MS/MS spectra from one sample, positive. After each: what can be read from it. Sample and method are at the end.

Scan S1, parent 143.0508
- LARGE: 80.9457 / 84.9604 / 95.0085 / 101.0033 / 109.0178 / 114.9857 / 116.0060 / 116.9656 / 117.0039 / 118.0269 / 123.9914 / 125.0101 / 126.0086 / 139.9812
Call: Precursor loses C3H6 to 101.0033. No formula scored well. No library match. tR 2.2 min.

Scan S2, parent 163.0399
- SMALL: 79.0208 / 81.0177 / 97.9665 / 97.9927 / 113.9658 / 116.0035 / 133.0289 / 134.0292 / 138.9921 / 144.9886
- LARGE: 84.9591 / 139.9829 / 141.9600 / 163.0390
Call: Ion formula probably C9H7O3+. tR 3.4 min.

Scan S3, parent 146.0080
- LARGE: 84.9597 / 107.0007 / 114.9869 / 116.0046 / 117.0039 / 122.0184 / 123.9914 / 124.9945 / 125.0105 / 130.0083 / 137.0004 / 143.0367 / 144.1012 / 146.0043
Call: No formula scored well. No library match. tR 3.5 min.

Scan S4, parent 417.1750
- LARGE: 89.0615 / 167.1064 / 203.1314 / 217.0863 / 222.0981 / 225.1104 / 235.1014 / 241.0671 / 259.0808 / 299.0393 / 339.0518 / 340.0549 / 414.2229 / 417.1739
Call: No formula scored well. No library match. tR 3.9 min.

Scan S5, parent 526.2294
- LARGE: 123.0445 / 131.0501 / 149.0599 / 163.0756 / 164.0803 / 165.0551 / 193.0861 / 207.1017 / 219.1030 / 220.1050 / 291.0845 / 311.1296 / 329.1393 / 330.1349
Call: [M+NH4]+ of C25H32O11; a weak lead is Hirsutanonol5-O-glucoside, O=C(CCc1ccc(O)c(O)c1)CC(CCc1ccc(O)c(O)c1)OC1OC(CO)C(O)C(O)C1O or something close to it. Likely class: Diarylheptanoids. tR 4.3 min.
Ranked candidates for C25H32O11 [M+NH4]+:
  Hirsutanonol5-O-glucoside, O=C(CCc1ccc(O)c(O)c1)CC(CCc1ccc(O)c(O)c1)OC1OC(CO)C(O)C(O)C1O, p=0.27
  other, p=0.73
Fragment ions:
  123.0445 = C7H7O2+
  131.0501 = C9H7O+
  149.0599 = C9H9O2+
  163.0756 = C10H11O2+
  165.0551 = C9H9O3+
  193.0861 = C11H13O3+
  207.1017 = C12H15O3+
  219.1030 = C13H15O3+
  329.1393 = C19H21O5+
  330.1349 = C18H20NO5+

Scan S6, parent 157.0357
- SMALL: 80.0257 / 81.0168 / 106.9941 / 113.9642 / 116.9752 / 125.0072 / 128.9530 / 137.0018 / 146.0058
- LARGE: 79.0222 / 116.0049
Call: Ion formula C4H13O2S2+; adduct and structure open. A better scan would help confirm this. tR 4.4 min.
Fragment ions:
  79.0222 = C2H7OS+ (C2H6OS lost)

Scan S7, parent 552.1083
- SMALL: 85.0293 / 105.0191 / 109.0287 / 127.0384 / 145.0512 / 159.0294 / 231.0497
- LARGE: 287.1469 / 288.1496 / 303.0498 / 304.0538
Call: Ion formula C24H23O15+; adduct and structure open. The selected precursor is its M+1 isotope peak. tR 4.6 min.

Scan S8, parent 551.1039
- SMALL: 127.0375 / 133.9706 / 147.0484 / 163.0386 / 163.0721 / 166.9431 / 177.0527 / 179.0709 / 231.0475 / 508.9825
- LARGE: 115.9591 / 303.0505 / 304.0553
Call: [M+H]+ of C24H22O15; a weak lead is Quercetin 3-O-malonylglucoside, O=C(O)CC(=O)OCC1OC(Oc2c(-c3ccc(O)c(O)c3)oc3cc(O)cc(O)c3c2=O)C(O)C(O)C1O or something close to it. A better scan would help confirm this. tR 4.7 min.
Ranked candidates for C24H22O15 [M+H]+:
  Quercetin 3-O-malonylglucoside, O=C(O)CC(=O)OCC1OC(Oc2c(-c3ccc(O)c(O)c3)oc3cc(O)cc(O)c3c2=O)C(O)C(O)C1O, p=0.52
  other, p=0.48
Fragment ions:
  303.0505 = C15H11O7+

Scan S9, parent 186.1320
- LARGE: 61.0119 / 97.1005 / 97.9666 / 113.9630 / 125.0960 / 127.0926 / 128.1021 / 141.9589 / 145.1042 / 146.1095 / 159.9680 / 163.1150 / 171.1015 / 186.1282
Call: Fragments with one fitting formula: 97.1005 C7H13+. No formula scored well. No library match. tR 4.8 min.

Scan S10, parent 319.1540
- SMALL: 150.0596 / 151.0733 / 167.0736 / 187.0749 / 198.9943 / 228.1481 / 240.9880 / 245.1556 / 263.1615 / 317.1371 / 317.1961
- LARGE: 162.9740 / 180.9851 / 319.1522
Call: Ion formula C16H24NaO5+; adduct and structure open. This ion alone may not settle the call. tR 4.9 min.

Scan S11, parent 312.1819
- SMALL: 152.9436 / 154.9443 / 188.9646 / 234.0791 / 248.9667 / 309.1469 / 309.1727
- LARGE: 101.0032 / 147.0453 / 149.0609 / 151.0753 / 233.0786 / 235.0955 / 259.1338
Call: Ion formula probably C16H26NO5+. Much of the strong signal is not assigned to this ion. tR 5.0 min.

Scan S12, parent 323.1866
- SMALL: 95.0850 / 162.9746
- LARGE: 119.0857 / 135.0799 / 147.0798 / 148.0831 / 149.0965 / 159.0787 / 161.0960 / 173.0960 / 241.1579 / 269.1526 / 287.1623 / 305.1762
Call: Ion formula probably C18H27O5+. This ion alone may not settle the call. tR 5.0 min.
Fragment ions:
  95.0850 = C7H11+
  119.0857 = C9H11+
  135.0799 = C9H11O+
  147.0798 = C10H11O+
  149.0965 = C10H13O+
  161.0960 = C11H13O+
  173.0960 = C12H13O+
  241.1579 = C17H21O+ (CH6O4 lost)
  269.1526 = C18H21O2+ (3 H2O lost)
  305.1762 = C18H25O4+ (H2O lost)

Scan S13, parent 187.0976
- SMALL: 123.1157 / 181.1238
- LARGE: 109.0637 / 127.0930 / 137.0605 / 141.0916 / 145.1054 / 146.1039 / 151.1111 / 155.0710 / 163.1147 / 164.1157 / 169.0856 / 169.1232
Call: Ion formula probably C9H15O4+. This ion alone may not settle the call. tR 5.1 min.

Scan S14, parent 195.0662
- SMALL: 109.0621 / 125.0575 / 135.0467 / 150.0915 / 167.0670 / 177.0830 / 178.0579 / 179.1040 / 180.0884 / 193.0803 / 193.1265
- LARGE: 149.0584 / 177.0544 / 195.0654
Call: Ion C10H11O4+, likely [M+H]+ of C10H10O4; structure open. tR 5.1 min.

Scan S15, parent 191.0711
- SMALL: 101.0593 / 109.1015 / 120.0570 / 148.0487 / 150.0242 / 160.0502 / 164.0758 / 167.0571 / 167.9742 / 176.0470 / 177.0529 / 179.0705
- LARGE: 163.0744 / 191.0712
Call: Ion C11H11O3+, likely [M+H]+ of C11H10O3; structure open. tR 5.1 min.

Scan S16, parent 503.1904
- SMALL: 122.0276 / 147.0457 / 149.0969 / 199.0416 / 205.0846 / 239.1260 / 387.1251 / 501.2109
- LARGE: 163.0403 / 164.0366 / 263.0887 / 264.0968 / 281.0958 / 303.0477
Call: Ion formula C24H32NaO10+; adduct and structure open. A better scan would help confirm this. tR 5.2 min.
Fragment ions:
  149.0969 = C10H13O+
  163.0403 = C9H7O3+
  205.0846 = C10H14NaO3+
  239.1260 = C11H20NaO4+
  263.0887 = C12H16NaO5+
  264.0968 = C12H17NaO5+•
  303.0477 = C13H12NaO7+
  387.1251 = C15H24NaO10+

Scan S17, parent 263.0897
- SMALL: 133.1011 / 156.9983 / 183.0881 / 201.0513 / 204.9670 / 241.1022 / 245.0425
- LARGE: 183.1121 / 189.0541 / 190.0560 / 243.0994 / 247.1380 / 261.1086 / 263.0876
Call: Ion formula probably C12H16NaO5+. tR 5.4 min.
Fragment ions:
  133.1011 = C10H13+
  189.0541 = C11H9O3+ (CH7NaO2 lost)
  263.0876 = C12H16NaO5+ precursor

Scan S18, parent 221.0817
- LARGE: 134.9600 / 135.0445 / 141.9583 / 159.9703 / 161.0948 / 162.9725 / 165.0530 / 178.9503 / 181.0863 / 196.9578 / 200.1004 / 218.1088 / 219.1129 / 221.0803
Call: Ion formula C12H13O4+; adduct and structure open. A better scan would help confirm this. Much of the strong signal is not assigned to this ion. tR 5.4 min.

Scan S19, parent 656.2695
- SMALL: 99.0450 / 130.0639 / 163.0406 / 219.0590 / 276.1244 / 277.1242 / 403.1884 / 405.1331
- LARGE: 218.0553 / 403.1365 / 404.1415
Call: Ranked ion formulas (unconfirmed): C27H47NO15P+, score 0.10. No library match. tR 5.6 min.

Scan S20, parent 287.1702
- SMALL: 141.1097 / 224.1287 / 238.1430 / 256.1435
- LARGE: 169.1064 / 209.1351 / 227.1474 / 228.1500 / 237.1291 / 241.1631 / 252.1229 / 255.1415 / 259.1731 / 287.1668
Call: Precursor loses CH2O2 to 241.1631, C2H4O2 to 227.1474. Ranked ion formulas (unconfirmed): C15H27O3S+, score 0.15. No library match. tR 5.8 min.

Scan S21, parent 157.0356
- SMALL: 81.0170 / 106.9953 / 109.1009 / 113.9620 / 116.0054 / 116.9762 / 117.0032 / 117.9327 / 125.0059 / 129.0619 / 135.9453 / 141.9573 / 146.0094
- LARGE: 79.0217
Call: Ion formula C4H13O2S2+; adduct and structure open. A better scan would help confirm this. tR 5.9 min.
Fragment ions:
  79.0217 = C2H7OS+ (C2H6OS lost)

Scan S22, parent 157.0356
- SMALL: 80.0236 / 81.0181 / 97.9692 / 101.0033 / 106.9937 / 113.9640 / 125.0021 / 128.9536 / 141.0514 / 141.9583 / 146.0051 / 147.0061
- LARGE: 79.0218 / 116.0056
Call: Ion formula C4H13O2S2+; adduct and structure open. A better scan would help confirm this. tR 7.0 min.
Fragment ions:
  79.0218 = C2H7OS+ (C2H6OS lost)

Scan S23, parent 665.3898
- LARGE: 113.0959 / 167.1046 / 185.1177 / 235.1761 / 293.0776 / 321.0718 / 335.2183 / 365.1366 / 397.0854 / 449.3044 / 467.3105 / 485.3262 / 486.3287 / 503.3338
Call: Ion formula probably C36H57O11+. Much of the strong signal is not assigned to this ion. tR 7.2 min.

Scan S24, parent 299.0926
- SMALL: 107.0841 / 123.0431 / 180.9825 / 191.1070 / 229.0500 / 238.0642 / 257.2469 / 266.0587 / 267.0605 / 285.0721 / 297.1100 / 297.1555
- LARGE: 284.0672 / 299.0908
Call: Likely 5-hydroxy-6,7-dimethoxyflavone, COc1cc2oc(-c3ccccc3)cc(=O)c2c(O)c1OC or a close isomer (C17H14O5, [M+H]+). tR 7.2 min.
Ranked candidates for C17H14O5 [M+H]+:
  5-hydroxy-6,7-dimethoxyflavone, COc1cc2oc(-c3ccccc3)cc(=O)c2c(O)c1OC, p=0.41
  7-Hydroxy-5,6-Dimethoxyflavone, COc1c(O)cc2oc(-c3ccccc3)cc(=O)c2c1OC, p=0.03
  other, p=0.56
Fragment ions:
  229.0500 = C13H9O4+ (C4H6O lost)
  238.0642 = C15H10O3+•
  266.0587 = C16H10O4+•
  284.0672 = C16H12O5+•
  299.0908 = C17H15O5+ precursor

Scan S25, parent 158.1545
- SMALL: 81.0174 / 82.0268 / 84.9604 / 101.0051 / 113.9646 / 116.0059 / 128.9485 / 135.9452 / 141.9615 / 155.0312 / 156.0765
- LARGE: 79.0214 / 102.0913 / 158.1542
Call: Ion C9H20NO+, likely [M+H]+ of C9H19NO; structure open. tR 7.6 min.

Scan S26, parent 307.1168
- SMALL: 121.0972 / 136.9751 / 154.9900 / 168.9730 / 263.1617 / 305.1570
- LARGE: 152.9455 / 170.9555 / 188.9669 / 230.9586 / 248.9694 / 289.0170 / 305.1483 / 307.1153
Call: Fragments with one fitting formula: 121.0972 C4H13N2O2+. No formula scored well. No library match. tR 7.6 min.

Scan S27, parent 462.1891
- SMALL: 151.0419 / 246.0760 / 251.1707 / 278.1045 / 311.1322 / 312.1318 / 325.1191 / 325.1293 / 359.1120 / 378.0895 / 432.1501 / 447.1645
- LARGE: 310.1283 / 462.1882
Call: Ranked ion formulas (unconfirmed): C22H28N3O8+, score 0.36. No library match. tR 7.6 min.

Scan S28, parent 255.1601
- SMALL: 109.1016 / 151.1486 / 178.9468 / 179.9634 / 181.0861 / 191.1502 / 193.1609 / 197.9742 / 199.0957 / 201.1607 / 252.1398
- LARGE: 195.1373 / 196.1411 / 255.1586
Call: Ion C14H23O4+, likely [M+H]+ of C14H22O4; structure open. tR 7.7 min.
Fragment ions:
  109.1016 = C8H13+
  151.1486 = C11H19+
  181.0861 = C10H13O3+ (C4H10O lost)
  195.1373 = C12H19O2+ (C2H4O2 lost)
  255.1586 = C14H23O4+ precursor

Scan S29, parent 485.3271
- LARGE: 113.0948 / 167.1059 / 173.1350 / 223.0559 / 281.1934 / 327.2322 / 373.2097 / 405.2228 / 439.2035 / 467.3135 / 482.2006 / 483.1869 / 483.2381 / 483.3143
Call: Ion formula C30H45O5+; adduct and structure open. Much of the strong signal is not assigned to this ion. tR 8.3 min.

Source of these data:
Mass spectrometer: Maxis II HD Bruker q-TOF
Study design: A spectral library dataset of NIH natural products plate 15 acquired with different MS/MS precursor filtering (isolation) windows from 0.5 to 10 Da. The design tests how window width affects acquisition; blanks are included.
Method: filtering window 7 Da
Material: NIH natural products library plate 15
Title: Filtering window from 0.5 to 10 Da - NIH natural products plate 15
